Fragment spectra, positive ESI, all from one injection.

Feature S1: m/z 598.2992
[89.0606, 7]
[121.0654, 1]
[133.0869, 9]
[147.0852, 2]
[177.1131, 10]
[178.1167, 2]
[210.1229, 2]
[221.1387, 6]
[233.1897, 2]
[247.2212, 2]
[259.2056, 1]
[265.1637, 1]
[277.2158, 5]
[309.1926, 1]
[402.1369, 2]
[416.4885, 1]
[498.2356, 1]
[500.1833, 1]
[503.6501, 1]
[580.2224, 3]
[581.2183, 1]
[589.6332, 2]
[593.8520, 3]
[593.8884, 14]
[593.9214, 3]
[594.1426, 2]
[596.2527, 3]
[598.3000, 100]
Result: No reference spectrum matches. No confident formula. Fragments with one fitting formula: 133.0869 C6H13O3+, 121.0654 C8H9O+, 89.0606 C4H9O2+. Commonly read as 133.0869 (polyethylene glycol unit), 89.0606 (polyethylene glycol unit), though other structures fit. RT = 0.5 min

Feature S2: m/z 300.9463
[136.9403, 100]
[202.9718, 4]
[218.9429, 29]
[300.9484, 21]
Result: Reads as inorganic or metal-containing ion. RT = 0.4 min

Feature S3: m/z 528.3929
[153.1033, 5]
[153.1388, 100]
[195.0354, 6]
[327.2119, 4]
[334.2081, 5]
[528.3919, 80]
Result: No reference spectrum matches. No confident formula. Fragments with one fitting formula: 153.1388 C9H17N2+, 153.1033 C8H13N2O+. RT = 0.6 min

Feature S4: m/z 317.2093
[67.0537, 2] C5H7+
[79.0574, 2]
[93.0703, 2] C7H9+
[95.0868, 2] C7H11+
[97.0654, 10] C6H9O+
[109.0651, 13] C7H9O+
[121.1027, 3]
[123.0782, 3] C6H12NaO+
[133.1018, 2] C10H13+
[135.1169, 2] C10H15+
[145.1015, 2] C11H13+
[149.0956, 2] C10H13O+
[159.1163, 2] C12H15+
[173.1340, 2] C13H17+
[185.1312, 2]
[203.1433, 2] C14H19O+
[203.1790, 3] C15H23+
[215.1381, 2]
[253.1962, 2]
[255.2110, 2]
[256.9629, 1]
[257.1552, 2]
[271.2055, 2] C17H28NaO+ loss of CH2O2
[273.2196, 2] C17H30NaO+ loss of CO2
[281.2279, 5]
[299.2083, 2]
[299.2367, 9]
[317.2109, 100] precursor
Result: Best ion formula, uncertain: C18H30NaO3+. RT = 0.7 min

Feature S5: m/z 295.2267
[67.0556, 4]
[79.0563, 8]
[81.0694, 4] C6H9+
[83.0866, 6] C6H11+
[91.0557, 5]
[93.0691, 5]
[97.1057, 5]
[99.0820, 5]
[105.0712, 4]
[107.0852, 7] C8H11+
[117.0733, 5]
[121.1026, 4]
[125.0987, 7]
[131.0838, 6]
[137.0961, 6] C9H13O+
[147.1155, 9]
[149.0963, 3] C10H13O+
[149.1332, 4] C11H17+
[151.1118, 10] C10H15O+
[163.1308, 7]
[165.1295, 6]
[171.1129, 7]
[179.1526, 4]
[241.1915, 9]
[249.2190, 8]
[259.2043, 13]
[277.2162, 84] C18H29O2+ loss of H2O
[295.2280, 100] precursor
Result: Best ion formula, uncertain: C18H31O3+. RT = 0.6 min

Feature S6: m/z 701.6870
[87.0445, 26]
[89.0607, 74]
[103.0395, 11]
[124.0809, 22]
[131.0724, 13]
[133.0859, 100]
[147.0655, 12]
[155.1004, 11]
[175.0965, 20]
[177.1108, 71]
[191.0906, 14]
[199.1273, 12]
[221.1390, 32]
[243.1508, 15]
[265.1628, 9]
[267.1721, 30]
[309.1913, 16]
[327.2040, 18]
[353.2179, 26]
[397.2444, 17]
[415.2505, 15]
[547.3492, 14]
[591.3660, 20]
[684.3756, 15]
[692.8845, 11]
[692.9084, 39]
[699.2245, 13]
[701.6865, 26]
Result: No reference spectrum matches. No confident formula. Fragments with one fitting formula: 103.0395 C4H7O3+, 89.0607 C4H9O2+, 87.0445 C4H7O2+. Commonly read as 89.0607 (polyethylene glycol unit), though other structures fit. RT = 0.3 min

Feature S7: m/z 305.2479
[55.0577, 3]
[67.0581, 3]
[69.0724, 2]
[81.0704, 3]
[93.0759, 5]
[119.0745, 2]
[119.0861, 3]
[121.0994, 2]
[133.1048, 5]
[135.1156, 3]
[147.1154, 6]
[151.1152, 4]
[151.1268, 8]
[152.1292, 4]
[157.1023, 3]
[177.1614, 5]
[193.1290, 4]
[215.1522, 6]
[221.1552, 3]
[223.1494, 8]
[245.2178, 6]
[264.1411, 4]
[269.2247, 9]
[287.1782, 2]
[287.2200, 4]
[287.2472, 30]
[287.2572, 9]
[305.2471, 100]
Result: Best ion formula, uncertain: C20H33O2+. RT = 0.9 min

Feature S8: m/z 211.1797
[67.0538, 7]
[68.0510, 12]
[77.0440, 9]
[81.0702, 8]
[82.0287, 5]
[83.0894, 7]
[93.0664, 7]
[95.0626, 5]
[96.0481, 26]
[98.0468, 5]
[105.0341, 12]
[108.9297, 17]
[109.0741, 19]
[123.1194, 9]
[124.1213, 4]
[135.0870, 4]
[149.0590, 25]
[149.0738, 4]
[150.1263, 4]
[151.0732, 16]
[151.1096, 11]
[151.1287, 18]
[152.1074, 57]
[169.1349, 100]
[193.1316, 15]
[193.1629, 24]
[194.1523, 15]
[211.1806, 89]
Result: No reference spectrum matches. No confident formula. Mass differences fit NH3 to 194.1523. Fragments with one fitting formula: 81.0702 C6H9+, 67.0538 C5H7+. RT = 0.5 min

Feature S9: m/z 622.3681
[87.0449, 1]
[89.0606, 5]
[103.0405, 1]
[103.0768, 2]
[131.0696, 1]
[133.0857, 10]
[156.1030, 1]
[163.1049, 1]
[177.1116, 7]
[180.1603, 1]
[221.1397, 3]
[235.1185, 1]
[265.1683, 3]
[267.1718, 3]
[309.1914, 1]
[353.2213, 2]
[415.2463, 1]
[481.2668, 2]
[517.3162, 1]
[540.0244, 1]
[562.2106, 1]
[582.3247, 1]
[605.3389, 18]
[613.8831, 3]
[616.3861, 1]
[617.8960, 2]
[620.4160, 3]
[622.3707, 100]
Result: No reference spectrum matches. No confident formula. Mass differences fit NH3 to 605.3389. Fragments with one fitting formula: 156.1030 C8H14NO2+, 89.0606 C4H9O2+, 87.0449 C4H7O2+. Commonly read as 89.0606 (polyethylene glycol unit), though other structures fit. RT = 0.4 min

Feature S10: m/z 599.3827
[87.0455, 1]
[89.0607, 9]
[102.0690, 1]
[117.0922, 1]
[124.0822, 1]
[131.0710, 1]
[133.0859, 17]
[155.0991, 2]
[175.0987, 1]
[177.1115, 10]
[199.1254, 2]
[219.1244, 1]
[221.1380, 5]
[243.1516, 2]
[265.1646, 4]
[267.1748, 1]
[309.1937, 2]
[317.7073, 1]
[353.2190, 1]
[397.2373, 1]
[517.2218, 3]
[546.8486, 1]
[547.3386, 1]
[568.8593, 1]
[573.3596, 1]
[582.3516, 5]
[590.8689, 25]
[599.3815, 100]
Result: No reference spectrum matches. No confident formula. Fragments with one fitting formula: 131.0710 C6H11O3+, 89.0607 C4H9O2+. Commonly read as 89.0607 (polyethylene glycol unit), though other structures fit. RT = 0.4 min

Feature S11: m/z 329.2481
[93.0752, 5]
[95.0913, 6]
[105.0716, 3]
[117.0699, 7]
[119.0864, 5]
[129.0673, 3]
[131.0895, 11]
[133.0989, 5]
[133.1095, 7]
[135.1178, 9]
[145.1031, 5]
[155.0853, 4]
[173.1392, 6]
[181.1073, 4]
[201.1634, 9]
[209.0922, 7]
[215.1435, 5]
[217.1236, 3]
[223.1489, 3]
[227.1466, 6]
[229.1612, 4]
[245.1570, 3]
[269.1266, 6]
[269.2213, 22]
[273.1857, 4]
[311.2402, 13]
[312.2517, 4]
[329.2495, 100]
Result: Composition C22H33O2+; not identified further. RT = 0.9 min

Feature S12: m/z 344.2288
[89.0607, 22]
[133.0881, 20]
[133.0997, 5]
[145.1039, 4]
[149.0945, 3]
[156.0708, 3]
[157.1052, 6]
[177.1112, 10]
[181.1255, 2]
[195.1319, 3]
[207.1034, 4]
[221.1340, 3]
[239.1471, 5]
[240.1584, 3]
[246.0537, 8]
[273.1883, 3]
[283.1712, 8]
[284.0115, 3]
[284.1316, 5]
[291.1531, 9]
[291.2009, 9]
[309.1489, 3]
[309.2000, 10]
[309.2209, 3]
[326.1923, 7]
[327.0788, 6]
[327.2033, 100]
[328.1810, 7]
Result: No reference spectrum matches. No confident formula. Mass differences fit NH3 to 327.2033. Fragments with one fitting formula: 89.0607 C4H9O2+. Commonly read as 89.0607 (polyethylene glycol unit), though other structures fit. RT = 0.4 min

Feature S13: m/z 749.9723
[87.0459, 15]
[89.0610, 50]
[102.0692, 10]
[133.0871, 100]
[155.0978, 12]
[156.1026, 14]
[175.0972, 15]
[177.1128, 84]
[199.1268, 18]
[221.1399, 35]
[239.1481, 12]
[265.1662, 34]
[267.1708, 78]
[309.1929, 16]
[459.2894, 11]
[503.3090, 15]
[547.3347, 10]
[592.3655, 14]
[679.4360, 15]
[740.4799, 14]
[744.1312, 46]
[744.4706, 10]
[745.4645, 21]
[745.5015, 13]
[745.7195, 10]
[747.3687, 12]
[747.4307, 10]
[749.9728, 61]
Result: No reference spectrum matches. No confident formula. Fragments with one fitting formula: 156.1026 C8H14NO2+, 133.0871 C6H13O3+. Commonly read as 133.0871 (polyethylene glycol unit), though other structures fit. RT = 0.3 min

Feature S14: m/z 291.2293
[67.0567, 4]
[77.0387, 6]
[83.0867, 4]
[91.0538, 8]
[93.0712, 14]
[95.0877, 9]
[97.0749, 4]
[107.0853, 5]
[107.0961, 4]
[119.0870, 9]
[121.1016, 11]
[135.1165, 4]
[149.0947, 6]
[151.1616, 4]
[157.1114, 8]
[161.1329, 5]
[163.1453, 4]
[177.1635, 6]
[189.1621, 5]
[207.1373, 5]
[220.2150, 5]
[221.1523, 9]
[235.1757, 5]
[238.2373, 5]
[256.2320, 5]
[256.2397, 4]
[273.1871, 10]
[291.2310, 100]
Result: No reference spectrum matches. No confident formula. Fragments with one fitting formula: 91.0538 C7H7+, 77.0387 C6H5+. Commonly read as 91.0538 (benzyl or tropylium), though other structures fit. RT = 0.7 min

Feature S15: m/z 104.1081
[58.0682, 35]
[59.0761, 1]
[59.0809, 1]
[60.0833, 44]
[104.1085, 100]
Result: Composition C5H14NO+; not identified further. A better scan would help confirm this. RT = 0.4 min

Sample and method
Species: Rattus norvegicus
Sample: material: mammary gland fat pad; method: QTOF positive mode
Study: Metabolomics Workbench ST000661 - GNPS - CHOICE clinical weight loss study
